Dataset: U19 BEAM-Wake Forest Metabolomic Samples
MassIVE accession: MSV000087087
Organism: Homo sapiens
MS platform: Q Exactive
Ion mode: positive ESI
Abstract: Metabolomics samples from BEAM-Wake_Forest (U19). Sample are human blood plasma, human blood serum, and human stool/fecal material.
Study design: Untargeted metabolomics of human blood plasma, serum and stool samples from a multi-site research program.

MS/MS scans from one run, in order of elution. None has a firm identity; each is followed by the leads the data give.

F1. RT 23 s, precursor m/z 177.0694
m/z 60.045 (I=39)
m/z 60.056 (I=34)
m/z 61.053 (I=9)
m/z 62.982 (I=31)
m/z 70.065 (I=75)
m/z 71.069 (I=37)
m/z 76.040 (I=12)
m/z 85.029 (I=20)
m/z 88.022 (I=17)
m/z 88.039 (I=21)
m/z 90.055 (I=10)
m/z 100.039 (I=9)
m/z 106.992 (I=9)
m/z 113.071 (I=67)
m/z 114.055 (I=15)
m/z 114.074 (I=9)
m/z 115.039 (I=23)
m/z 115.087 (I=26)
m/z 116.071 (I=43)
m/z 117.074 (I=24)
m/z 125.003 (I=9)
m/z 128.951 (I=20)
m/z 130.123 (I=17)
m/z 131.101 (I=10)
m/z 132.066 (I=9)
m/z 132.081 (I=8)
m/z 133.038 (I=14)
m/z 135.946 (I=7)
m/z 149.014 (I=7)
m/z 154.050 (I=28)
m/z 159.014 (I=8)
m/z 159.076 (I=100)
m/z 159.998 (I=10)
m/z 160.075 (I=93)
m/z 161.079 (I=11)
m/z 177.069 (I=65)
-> Fragments with one fitting formula: 116.071 C5H10NO2+, 115.087 C5H11N2O+, 114.055 C5H8NO2+, 113.071 C5H9N2O+, 100.039 C4H6NO2+, 90.055 C3H8NO2+, 88.039 C3H6NO2+, 85.029 C4H5O2+, 76.040 C2H6NO2+, 70.065 C4H8N+, 60.045 C2H6NO+. Often a marker: 70.065 (proline immonium); isomers are possible. No formula scored well. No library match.

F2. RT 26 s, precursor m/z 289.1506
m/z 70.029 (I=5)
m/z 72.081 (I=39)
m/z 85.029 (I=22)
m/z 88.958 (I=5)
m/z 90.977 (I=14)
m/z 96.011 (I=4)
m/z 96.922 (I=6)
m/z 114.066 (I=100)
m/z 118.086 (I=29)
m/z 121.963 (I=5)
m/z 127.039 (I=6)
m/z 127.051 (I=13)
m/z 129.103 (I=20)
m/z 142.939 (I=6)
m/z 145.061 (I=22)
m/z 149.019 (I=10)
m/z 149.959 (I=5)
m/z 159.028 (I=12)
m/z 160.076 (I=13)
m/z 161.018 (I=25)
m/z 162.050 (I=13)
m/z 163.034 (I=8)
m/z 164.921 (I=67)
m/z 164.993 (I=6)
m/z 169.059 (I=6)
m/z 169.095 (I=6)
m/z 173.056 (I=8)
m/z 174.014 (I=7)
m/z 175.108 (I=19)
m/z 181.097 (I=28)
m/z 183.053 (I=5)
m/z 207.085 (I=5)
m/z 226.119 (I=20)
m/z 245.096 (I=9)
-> Fragments with one fitting formula: 173.056 C6H9N2O4+, 145.061 C5H9N2O3+, 129.103 C6H13N2O+, 127.051 C5H7N2O2+, 118.086 C5H12NO2+, 114.066 C4H8N3O+, 85.029 C4H5O2+, 72.081 C4H10N+, 70.029 C3H4NO+. No formula scored well. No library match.

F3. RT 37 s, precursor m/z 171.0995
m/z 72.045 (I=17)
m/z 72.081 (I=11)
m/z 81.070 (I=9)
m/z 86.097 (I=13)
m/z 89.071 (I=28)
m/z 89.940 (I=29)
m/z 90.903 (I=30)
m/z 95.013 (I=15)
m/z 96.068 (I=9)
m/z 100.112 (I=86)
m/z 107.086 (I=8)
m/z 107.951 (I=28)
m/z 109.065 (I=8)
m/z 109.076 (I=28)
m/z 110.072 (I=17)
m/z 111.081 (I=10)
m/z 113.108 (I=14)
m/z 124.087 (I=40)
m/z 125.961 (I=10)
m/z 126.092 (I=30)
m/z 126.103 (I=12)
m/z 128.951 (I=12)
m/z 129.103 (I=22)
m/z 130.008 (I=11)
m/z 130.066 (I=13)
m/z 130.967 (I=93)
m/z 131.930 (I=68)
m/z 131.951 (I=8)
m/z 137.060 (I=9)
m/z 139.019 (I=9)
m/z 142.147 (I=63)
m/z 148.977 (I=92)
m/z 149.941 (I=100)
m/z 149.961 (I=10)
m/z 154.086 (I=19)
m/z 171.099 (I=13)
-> Fragments with one fitting formula: 129.103 C6H13N2O+, 126.103 C6H12N3+, 126.092 C7H12NO+, 124.087 C6H10N3+, 113.108 C6H13N2+, 110.072 C5H8N3+, 109.076 C6H9N2+. Often a marker: 110.072 (histidine immonium); isomers are possible. No formula scored well. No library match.

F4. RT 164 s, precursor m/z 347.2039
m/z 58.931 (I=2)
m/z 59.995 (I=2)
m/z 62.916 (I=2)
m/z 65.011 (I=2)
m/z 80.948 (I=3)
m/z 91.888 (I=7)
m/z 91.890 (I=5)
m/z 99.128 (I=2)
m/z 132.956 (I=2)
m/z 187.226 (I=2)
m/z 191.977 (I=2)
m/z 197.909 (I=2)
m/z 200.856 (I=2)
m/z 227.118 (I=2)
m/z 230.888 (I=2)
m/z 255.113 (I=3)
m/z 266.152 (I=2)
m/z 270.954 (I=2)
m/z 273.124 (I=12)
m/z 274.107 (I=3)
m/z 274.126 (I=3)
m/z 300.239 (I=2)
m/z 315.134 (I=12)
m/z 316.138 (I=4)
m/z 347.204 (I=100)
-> The ion is C15H32NaO7+. This ion alone may not settle the call.

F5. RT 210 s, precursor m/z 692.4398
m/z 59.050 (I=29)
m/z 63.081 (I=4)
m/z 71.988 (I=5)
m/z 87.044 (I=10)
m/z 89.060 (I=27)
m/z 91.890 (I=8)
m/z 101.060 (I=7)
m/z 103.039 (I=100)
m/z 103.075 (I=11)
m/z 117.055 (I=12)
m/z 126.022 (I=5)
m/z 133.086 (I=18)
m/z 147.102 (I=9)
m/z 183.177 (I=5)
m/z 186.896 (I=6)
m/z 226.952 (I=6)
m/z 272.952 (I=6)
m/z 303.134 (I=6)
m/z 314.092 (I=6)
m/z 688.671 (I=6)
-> Fragments with one fitting formula: 147.102 C7H15O3+, 133.086 C6H13O3+, 117.055 C5H9O3+, 103.075 C5H11O2+, 103.039 C4H7O3+, 101.060 C5H9O2+, 89.060 C4H9O2+, 87.044 C4H7O2+, 59.050 C3H7O+. Often a marker: 133.086 (polyethylene glycol unit), 89.060 (polyethylene glycol unit); isomers are possible. No formula scored well. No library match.

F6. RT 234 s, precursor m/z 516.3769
m/z 57.070 (I=13) (C4H9+)
m/z 59.050 (I=82) (C3H7O+)
m/z 70.940 (I=5)
m/z 87.044 (I=14) (C4H7O2+)
m/z 87.081 (I=7) (C5H11O+)
m/z 89.060 (I=100) (C4H9O2+)
m/z 91.888 (I=13)
m/z 96.058 (I=7)
m/z 97.094 (I=6)
m/z 101.060 (I=12) (C5H9O2+)
m/z 101.096 (I=8) (C6H13O+)
m/z 103.075 (I=24) (C5H11O2+)
m/z 109.958 (I=7)
m/z 117.091 (I=6) (C6H13O2+)
m/z 133.086 (I=57) (C6H13O3+)
m/z 159.138 (I=30) (C9H19O2+)
m/z 167.070 (I=9) (C9H11O3+)
m/z 177.112 (I=10) (C8H17O4+)
m/z 251.856 (I=7)
m/z 289.949 (I=8)
m/z 355.133 (I=6)
m/z 363.412 (I=7)
-> C24H54NO10+; most likely C24H50O10 as [M+NH4]+. No structure assigned. Likely class: Organooxygen compounds. (p = 0.89)

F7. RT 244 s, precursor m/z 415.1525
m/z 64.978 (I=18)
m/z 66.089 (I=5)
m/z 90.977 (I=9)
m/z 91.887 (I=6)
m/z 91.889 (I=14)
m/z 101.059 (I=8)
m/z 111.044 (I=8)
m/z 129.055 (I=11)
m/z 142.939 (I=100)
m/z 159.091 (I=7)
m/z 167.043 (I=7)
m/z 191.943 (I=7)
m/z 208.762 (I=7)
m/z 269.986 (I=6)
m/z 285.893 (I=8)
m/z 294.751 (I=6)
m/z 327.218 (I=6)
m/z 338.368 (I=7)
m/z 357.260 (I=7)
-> Fragments with one fitting formula: 129.055 C6H9O3+, 111.044 C6H7O2+, 101.059 C5H9O2+. No formula scored well. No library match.

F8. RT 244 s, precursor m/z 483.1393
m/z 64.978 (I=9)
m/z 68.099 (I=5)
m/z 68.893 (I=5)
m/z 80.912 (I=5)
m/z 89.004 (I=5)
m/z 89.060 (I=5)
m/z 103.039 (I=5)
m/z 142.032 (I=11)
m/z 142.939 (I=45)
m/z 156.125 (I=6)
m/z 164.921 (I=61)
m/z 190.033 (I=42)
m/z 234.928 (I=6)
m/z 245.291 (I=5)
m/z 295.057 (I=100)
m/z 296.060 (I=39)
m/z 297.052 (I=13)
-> Fragments with one fitting formula: 156.125 C6H14N5+, 89.060 C4H9O2+. No formula scored well. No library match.

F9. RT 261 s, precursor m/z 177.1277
m/z 88.022 (I=10)
m/z 107.049 (I=44) (C7H7O+ (C5H10 lost))
m/z 107.085 (I=5) (C8H11+ (C4H6O lost))
m/z 119.050 (I=4) (C8H7O+ (C4H10 lost))
m/z 128.951 (I=16)
m/z 135.081 (I=100) (C9H11O+ (C3H6 lost))
m/z 136.084 (I=10)
m/z 146.962 (I=4)
m/z 149.024 (I=7)
m/z 155.975 (I=9)
m/z 159.117 (I=5) (C12H15+ (H2O lost))
m/z 177.128 (I=9) (precursor)
-> The ion is C12H17O+. A better scan would help confirm this. (p = 0.92).
Candidates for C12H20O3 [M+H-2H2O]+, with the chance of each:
  Dihydrojasmonic Acid, CCCCCC1C(=O)CCC1CC(=O)O: 11%
  other: 89%

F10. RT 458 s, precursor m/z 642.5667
m/z 55.055 (I=12) (C4H7+)
m/z 57.070 (I=20) (C4H9+)
m/z 59.050 (I=30) (C3H7O+)
m/z 67.055 (I=12) (C5H7+)
m/z 69.070 (I=44) (C5H9+)
m/z 71.086 (I=10) (C5H11+)
m/z 81.070 (I=35) (C6H9+)
m/z 83.086 (I=56) (C6H11+)
m/z 89.060 (I=25)
m/z 95.086 (I=30) (C7H11+)
m/z 97.101 (I=53) (C7H13+)
m/z 109.101 (I=32) (C8H13+)
m/z 111.117 (I=33) (C8H15+)
m/z 119.086 (I=13) (C9H11+)
m/z 121.101 (I=20) (C9H13+)
m/z 123.117 (I=19) (C9H15+)
m/z 125.133 (I=13) (C9H17+)
m/z 133.086 (I=12)
m/z 133.102 (I=15) (C10H13+)
m/z 137.096 (I=11) (C9H13O+)
m/z 147.117 (I=15) (C11H15+)
m/z 149.133 (I=14) (C11H17+)
m/z 161.132 (I=12) (C12H17+)
m/z 165.128 (I=20) (C11H17O+)
m/z 175.148 (I=11) (C13H19+)
m/z 193.159 (I=18) (C13H21O+)
m/z 245.227 (I=46) (C18H29+)
m/z 263.237 (I=75) (C18H31O+)
m/z 264.240 (I=16)
m/z 281.248 (I=64) (C18H33O2+)
m/z 282.250 (I=12)
m/z 299.258 (I=100) (C18H35O3+)
m/z 300.262 (I=29)
m/z 326.307 (I=10)
m/z 361.233 (I=47)
m/z 362.236 (I=11)
-> Tentative composition C38H76NO6+. (p = 0.60)
